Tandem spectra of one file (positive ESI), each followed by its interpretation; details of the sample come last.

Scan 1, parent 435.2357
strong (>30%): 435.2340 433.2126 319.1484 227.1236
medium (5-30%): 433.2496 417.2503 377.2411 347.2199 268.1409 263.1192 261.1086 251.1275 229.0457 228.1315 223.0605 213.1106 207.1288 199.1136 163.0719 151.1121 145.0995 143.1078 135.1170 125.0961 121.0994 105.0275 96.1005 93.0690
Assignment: By mass alone: 151.1121 C10H15O+, 135.1170 C10H15+, 125.0961 C8H13O+. Formula: undetermined. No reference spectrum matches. RT = 293 s

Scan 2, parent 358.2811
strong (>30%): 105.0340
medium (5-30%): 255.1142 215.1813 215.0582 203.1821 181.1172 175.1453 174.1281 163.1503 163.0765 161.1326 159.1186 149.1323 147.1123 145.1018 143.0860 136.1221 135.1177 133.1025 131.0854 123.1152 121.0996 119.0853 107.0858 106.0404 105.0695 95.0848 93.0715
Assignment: Best ion formula, uncertain: C24H37O2+. What was isolated is the M+1 isotope of that ion. Estimated probability 0.79. RT = 301 s

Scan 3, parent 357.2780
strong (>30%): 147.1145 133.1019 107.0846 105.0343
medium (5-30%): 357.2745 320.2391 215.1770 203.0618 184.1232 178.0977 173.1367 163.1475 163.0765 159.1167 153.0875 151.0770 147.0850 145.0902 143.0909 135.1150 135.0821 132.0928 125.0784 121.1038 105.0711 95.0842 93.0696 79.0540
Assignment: Best ion formula, uncertain: C24H37O2+. RT = 303 s

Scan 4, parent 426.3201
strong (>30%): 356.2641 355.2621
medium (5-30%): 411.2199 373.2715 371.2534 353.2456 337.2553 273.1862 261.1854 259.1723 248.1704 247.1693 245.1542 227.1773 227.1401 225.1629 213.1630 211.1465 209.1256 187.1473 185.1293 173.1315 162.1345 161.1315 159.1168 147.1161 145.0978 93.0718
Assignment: Tentatively cholic acid, CC(CCC(=O)O)C1CCC2C3C(O)CC4CC(O)CCC4(C)C3CC(O)C12C or a related isomer (C24H40O5, [M+NH4]+). Likely class: Steroids and steroid derivatives. A better scan would help confirm this. Estimated probability 0.68. RT = 305 s.
Peak assignments: m/z 373.2715 C24H37O3+ loss of 2 H2O + NH3; m/z 355.2621 C24H35O2+ loss of H9NO3; m/z 225.1629 C17H21+; m/z 213.1630 C16H21+; m/z 187.1473 C14H19+; m/z 173.1315 C13H17+; m/z 161.1315 C12H17+; m/z 159.1168 C12H15+; m/z 147.1161 C11H15+
Candidates for C24H40O5 [M+NH4]+, with the chance of each: Muricholic acid, CC(CCC(=O)O)C1CCC2C3C(O)C(O)C4CC(O)CCC4(C)C3CCC12C 0.23; CC(CCC(=O)O)C1CC(O)C2C3CCC4CC(O)CCC4(C)C3C(O)CC12C 0.07; avicholic acid, CC(CCC(=O)O)C1C(O)CC2C3C(O)CC4CC(O)CCC4(C)C3CCC21C 0.06; cholic acid, CC(CCC(=O)O)C1CCC2C3C(O)CC4CC(O)CCC4(C)C3CC(O)C12C 0.05; 1beta,3alpha,7alpha-Trihydroxy-5beta-cholan-24-oic Acid, CC(CCC(=O)O)C1CCC2C3C(O)CC4CC(O)CC(O)C4(C)C3CCC12C 0.04; other 0.55

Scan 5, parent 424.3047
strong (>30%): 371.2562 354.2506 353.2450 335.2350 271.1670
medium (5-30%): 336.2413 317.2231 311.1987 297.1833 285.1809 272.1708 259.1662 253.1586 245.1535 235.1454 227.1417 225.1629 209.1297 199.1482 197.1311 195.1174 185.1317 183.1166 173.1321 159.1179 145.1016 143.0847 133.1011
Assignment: Ion formula C24H42NO5+; adduct and structure open. RT = 309 s

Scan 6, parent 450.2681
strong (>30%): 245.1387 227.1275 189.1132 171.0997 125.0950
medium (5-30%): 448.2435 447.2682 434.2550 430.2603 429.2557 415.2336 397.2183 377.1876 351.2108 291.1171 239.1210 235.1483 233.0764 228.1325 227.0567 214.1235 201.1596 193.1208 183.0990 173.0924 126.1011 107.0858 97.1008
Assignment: Best ion formula, uncertain: C21H40NO9+. RT = 309 s.
Peak assignments: m/z 415.2336 C21H35O8+ loss of H2O + NH3; m/z 245.1387 C12H21O5+; m/z 235.1483 C18H19+; m/z 227.1275 C12H19O4+; m/z 125.0950 C8H13O+; m/z 107.0858 C8H11+; m/z 97.1008 C7H13+

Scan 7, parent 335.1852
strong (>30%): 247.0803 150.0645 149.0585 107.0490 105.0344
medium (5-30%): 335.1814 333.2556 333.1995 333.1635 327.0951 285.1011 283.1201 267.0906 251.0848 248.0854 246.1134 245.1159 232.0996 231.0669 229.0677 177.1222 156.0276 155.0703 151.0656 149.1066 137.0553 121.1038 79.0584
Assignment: By mass alone: 155.0703 C8H11O3+, 149.1066 C9H13N2+, 107.0490 C7H7O+. Formula: undetermined. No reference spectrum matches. RT = 315 s

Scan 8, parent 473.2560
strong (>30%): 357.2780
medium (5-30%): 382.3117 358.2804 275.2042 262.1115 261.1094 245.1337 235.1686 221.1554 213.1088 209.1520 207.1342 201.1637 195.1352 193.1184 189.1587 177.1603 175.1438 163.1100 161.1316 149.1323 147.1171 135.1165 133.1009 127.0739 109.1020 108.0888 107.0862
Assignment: Ion C24H41O7S+, likely [M+H]+ of C24H40O7S; structure open. Much of the strong signal is not assigned to this ion. RT = 325 s

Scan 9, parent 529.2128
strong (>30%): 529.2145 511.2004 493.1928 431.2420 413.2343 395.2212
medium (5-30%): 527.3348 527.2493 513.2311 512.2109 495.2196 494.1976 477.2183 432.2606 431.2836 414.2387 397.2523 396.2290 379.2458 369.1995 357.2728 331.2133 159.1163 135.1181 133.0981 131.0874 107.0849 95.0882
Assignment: Losses from the precursor: 2 H2O to 493.1928. By mass alone: 159.1163 C12H15+, 107.0849 C8H11+. Formula: undetermined. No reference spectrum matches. RT = 326 s

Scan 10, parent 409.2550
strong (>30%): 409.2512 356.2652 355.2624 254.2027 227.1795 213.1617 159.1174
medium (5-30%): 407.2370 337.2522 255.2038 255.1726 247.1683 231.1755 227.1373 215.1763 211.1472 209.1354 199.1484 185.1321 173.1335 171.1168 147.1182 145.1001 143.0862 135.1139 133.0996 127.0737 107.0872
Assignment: By mass alone: 171.1168 C13H15+. Formula: undetermined. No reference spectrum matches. RT = 333 s

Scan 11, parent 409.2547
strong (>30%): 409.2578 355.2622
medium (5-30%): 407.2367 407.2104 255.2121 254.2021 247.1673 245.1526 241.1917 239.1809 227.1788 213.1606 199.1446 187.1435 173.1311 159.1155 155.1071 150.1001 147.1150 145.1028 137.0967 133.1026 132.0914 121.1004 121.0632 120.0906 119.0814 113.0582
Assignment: By mass alone: 155.1071 C9H15O2+, 121.1004 C9H13+, 119.0814 C4H11N2O2+. Formula: undetermined. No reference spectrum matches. RT = 334 s

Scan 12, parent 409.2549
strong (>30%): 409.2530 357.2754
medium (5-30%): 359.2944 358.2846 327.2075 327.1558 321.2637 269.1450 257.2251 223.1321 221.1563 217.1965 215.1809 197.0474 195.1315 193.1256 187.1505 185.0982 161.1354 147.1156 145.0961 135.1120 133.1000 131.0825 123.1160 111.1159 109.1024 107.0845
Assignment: By mass alone: 135.1120 C5H15N2O2+, 123.1160 C9H15+. Formula: undetermined. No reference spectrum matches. RT = 343 s

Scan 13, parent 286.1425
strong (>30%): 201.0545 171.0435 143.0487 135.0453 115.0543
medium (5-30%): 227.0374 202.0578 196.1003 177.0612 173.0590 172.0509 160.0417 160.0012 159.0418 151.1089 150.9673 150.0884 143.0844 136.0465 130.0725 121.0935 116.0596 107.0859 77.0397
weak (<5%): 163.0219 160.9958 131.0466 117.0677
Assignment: Tentative formulas, best first: C17H20NO3+ (48% of fragment height). If right, neutral C17H19NO3, [M+H]+. If C17H20NO3+: fragments: 201.0545 C12H9O3+, 173.0590 C11H9O2+, 171.0435 C11H7O2+, 143.0844 C11H11+, 143.0487 C10H7O+, 115.0543 C9H7+, 107.0859 C8H11+. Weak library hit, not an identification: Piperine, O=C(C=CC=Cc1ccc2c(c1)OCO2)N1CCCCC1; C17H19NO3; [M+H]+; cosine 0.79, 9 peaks. RT = 354 s

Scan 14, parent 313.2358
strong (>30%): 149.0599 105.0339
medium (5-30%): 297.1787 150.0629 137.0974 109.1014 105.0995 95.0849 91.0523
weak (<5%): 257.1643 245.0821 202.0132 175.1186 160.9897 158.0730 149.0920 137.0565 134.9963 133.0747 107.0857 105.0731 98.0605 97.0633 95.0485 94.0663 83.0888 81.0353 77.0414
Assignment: Best ion formula, uncertain: C18H33O4+. Estimated probability 0.86. RT = 358 s.
Peak assignments: m/z 149.0599 C9H9O2+; m/z 109.1014 C8H13+; m/z 107.0857 C8H11+; m/z 105.0339 C7H5O+; m/z 95.0849 C7H11+

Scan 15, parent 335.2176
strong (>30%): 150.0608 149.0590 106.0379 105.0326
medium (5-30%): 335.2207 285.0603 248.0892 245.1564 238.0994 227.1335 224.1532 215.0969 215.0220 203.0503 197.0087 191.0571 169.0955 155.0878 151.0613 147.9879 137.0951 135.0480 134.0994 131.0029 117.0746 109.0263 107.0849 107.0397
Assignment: Best ion formula, uncertain: C18H32NaO4+. This ion alone may not settle the call. Estimated probability 0.83. RT = 361 s.
Peak assignments: m/z 335.2207 precursor; m/z 149.0590 C9H9O2+; m/z 137.0951 C9H13O+; m/z 109.0263 C4H6NaO2+; m/z 107.0849 C8H11+; m/z 105.0326 C7H5O+

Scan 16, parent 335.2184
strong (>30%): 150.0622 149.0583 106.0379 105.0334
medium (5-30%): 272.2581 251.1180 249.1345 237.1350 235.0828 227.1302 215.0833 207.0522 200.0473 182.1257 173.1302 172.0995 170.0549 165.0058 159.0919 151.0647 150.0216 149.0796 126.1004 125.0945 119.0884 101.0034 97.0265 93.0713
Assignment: Best ion formula, uncertain: C18H32NaO4+. This ion alone may not settle the call. Estimated probability 0.84. RT = 362 s.
Peak assignments: m/z 125.0945 C6H14NaO+; m/z 105.0334 C7H5O+; m/z 97.0265 C3H6NaO2+

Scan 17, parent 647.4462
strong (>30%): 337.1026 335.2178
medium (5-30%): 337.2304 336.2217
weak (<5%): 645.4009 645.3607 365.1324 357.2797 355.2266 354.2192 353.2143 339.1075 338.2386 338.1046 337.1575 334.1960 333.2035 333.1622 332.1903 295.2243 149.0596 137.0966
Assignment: Ion formula C36H64NaO8+; adduct and structure open. RT = 371 s

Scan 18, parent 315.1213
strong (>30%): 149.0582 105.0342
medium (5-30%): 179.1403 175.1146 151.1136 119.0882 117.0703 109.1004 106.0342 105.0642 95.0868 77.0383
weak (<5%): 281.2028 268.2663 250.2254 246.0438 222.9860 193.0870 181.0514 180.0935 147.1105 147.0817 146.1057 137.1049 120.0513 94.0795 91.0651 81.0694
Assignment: Tentatively Diethylene glycol dibenzoate, O=C(OCCOCCOC(=O)c1ccccc1)c1ccccc1 (C18H18O5, [M+H]+). RT = 374 s

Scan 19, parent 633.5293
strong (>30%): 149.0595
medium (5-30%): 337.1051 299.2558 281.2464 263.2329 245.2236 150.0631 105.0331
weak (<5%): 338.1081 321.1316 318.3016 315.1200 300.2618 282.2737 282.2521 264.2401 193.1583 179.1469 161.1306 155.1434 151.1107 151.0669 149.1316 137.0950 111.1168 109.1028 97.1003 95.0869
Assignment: Best ion formula, uncertain: C36H73O8+. Estimated probability 0.67. RT = 383 s.
Peak assignments: m/z 281.2464 C18H33O2+; m/z 149.0595 C9H9O2+; m/z 105.0331 C7H5O+
Candidates for C18H36O4 [2M+H]+, with the chance of each: 9,10-Dihydroxystearic acid, CCCCCCCCC(O)C(O)CCCCCCCC(=O)O 0.30; other 0.70

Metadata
Species: Homo sapiens
Instrument: maXis
Study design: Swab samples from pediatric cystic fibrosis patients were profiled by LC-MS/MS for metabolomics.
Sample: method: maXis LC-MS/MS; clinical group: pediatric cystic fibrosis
Data set: Pediatric CF samples
